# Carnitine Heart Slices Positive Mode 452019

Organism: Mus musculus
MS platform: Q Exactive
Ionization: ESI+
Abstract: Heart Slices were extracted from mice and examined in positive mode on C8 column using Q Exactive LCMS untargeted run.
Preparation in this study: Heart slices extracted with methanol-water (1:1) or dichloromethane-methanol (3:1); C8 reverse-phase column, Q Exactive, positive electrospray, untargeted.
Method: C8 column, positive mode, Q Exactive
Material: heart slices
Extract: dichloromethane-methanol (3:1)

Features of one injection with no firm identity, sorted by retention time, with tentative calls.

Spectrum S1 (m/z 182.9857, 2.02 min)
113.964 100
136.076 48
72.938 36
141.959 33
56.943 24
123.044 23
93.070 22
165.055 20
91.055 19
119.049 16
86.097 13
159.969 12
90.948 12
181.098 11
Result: Reads as iron adduct ion (FeC5H7N2O2+).

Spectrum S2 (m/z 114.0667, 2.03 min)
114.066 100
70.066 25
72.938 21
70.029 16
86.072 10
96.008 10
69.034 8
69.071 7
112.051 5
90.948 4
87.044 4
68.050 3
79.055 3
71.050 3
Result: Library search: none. Formula: undetermined. Mass differences fit CO to 86.072. By mass alone: 112.051 C4H6N3O+, 87.044 C4H7O2+, 86.072 C3H8N3+, 71.050 C4H7O+, 70.066 C4H8N+, 70.029 C3H4NO+, 69.071 C5H9+, 69.034 C4H5O+, 68.050 C4H6N+. Commonly read as 70.066 (proline immonium), though other structures fit.

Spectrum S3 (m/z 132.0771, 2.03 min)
90.055 100 C3H8NO2+
132.077 58 C4H10N3O2+ (precursor)
86.097 22
87.056 4 C3H7N2O+
130.159 4
91.059 3
84.045 3
114.066 2
74.024 2
122.019 2
115.050 2
57.071 1
69.885 1
87.100 1
Result: [M+H]+ of C4H9N3O2, probably Creatine, CN(CC(=O)O)C(=N)N. Class: Carboxylic acids and derivatives.
Chance of each structure for C4H9N3O2 [M+H]+: Creatine, CN(CC(=O)O)C(=N)N: 88%; not listed: 12%

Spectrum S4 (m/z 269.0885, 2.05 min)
137.046 100 C5H5N4O+
70.066 36 C4H8N+
84.081 19 C5H10N+
86.097 18
136.062 12 C4H10NO4+
69.070 11 C5H9+
79.055 11 C6H7+
81.070 10 C6H9+
72.081 9 C4H10N+
110.072 9 C5H8N3+
95.086 9 C7H11+
208.101 9
67.055 8 C5H7+
267.120 7
Result: Best ion formula, uncertain: C10H13N4O5+. This scan alone may not settle the call.
Chance of each structure for C10H12N4O5 [M+H]+: Allopurinol riboside, OCC1OC(n2ncc3c(O)ncnc32)C(O)C1O: 11%; not listed: 89%

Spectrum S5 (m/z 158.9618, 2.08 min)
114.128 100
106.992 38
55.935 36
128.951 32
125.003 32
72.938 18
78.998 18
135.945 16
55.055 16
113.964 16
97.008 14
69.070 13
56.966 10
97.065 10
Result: Likely inorganic or metal-containing ion.

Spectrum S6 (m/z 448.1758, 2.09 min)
70.066 100 C4H8N+
84.081 32 C5H10N+
86.097 31 C5H12N+
84.045 19 C4H6NO+
129.102 17 C6H13N2O+
72.081 17 C4H10N+
123.081 14 C8H11O+
104.107 13 C5H14NO+
179.048 12 C5H11N2O3S+
141.102 12 C7H13N2O+
110.072 12 C5H8N3+
76.022 12 C2H6NS+
184.073 12
137.046 11 C4H9O5+
Result: Best ion formula, uncertain: C18H30N3O8S+.

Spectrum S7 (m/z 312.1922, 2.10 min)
70.066 100 C4H8N+
86.097 79 C5H12N+
312.191 73 C15H26N3O4+ (precursor)
84.081 68 C5H10N+
110.072 59 C5H8N3+
282.145 33 C13H20N3O4+
129.102 29 C6H13N2O+
120.081 25 C8H10N+
72.081 24 C4H10N+
84.045 24 C4H6NO+
91.055 21 C7H7+
104.107 21 C5H14NO+
266.186 20 C14H24N3O2+
137.046 17
Result: Ion C15H26N3O4+, likely [M+H]+ of C15H25N3O4; structure open. This scan alone may not settle the call.

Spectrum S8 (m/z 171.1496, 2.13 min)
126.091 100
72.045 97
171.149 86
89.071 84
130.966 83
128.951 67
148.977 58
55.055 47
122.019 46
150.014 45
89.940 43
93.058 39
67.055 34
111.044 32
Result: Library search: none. Formula: undetermined. Mass differences fit C2H7N to 126.091. By mass alone: 126.091 C7H12NO+, 89.071 C3H9N2O+, 72.045 C3H6NO+, 67.055 C5H7+, 55.055 C4H7+.
